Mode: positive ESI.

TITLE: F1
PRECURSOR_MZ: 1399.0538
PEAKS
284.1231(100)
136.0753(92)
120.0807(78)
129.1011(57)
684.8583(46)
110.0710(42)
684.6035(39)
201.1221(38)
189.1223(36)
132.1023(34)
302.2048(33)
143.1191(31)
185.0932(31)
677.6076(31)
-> By mass alone: 132.1023 C6H14NO2+. Elutes at 6.6 min.

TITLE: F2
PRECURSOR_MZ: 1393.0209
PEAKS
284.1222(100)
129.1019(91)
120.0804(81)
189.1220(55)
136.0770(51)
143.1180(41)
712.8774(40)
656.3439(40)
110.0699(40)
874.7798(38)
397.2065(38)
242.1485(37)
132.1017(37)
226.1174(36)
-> By mass alone: 143.1180 C7H15N2O+. Elutes at 6.6 min.

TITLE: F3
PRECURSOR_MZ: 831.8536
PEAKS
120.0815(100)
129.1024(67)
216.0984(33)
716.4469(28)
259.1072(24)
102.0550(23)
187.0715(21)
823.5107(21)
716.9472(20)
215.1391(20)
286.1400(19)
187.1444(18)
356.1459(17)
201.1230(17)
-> By mass alone: 102.0550 C4H8NO2+. Elutes at 6.6 min.

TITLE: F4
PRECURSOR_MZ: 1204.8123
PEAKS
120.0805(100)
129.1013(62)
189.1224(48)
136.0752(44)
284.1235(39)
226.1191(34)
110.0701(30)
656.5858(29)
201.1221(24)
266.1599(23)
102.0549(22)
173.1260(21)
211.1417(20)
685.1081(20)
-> By mass alone: 102.0549 C4H8NO2+. Elutes at 6.6 min.

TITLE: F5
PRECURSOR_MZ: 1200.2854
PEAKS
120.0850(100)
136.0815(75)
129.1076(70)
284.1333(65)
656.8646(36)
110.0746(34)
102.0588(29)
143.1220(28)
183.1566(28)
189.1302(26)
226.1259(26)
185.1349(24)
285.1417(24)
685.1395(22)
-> No confident match or formula. Elutes at 6.7 min.

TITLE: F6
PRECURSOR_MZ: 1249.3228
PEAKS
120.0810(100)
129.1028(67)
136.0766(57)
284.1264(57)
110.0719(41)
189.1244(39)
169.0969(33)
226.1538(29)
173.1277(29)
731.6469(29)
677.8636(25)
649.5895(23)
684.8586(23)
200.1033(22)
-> Unassigned. Elutes at 6.6 min.

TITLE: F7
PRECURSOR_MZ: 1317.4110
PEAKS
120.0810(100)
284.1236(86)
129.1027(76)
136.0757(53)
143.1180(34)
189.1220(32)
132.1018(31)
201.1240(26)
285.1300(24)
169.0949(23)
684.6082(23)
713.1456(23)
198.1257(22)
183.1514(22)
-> By mass alone: 143.1180 C7H15N2O+, 136.0757 C8H10NO+. Elutes at 6.6 min.

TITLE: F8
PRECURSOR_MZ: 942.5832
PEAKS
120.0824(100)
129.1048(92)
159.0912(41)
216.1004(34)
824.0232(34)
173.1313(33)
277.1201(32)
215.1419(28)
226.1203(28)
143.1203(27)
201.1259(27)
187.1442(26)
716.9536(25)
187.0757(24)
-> By mass alone: 159.0912 C10H11N2+. Elutes at 6.7 min.

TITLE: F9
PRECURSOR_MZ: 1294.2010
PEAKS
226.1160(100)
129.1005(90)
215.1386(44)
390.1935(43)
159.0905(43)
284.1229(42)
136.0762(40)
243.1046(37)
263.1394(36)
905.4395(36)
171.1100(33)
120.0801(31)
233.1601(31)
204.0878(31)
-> By mass alone: 136.0762 C8H10NO+. Elutes at 6.5 min.

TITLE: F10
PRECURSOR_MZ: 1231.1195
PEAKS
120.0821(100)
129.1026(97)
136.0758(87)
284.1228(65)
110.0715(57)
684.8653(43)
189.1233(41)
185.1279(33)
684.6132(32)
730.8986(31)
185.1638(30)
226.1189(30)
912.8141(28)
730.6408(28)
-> By mass alone: 136.0758 C8H10NO+. Elutes at 6.6 min.

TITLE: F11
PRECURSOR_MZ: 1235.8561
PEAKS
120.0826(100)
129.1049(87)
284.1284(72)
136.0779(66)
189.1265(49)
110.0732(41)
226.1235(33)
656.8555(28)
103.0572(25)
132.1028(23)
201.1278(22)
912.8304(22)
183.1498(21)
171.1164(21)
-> By mass alone: 171.1164 C13H15+. Elutes at 6.5 min.

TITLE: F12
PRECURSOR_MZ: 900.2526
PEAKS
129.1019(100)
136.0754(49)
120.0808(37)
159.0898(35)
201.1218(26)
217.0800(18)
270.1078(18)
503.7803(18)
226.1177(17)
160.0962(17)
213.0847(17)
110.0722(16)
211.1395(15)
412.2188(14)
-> Unknown. Elutes at 6.5 min.

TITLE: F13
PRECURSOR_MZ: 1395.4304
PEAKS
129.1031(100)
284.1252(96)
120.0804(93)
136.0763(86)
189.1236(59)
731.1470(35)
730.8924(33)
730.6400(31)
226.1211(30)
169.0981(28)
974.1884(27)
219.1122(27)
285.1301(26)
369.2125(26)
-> By mass alone: 136.0763 C8H10NO+. Elutes at 6.6 min.

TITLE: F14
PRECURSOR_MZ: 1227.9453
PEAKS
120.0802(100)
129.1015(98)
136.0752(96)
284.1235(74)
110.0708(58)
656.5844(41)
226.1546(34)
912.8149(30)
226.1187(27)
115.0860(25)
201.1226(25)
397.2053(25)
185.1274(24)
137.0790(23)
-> By mass alone: 115.0860 C5H11N2O+. Elutes at 6.5 min.

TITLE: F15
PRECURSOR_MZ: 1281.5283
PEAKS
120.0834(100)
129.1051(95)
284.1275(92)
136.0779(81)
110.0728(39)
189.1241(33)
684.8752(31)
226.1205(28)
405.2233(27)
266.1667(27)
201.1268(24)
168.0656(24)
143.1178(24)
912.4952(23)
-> By mass alone: 168.0656 C8H10NO3+. Elutes at 6.6 min.

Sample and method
Sample origin: Homo sapiens
MS platform: maXis
This injection: method: aqueous extract, maXis; material: gastrointestinal mucosal biopsy or stool
Dataset: Human dataset
Keywords: Human, Gastrointestinal tract
MassIVE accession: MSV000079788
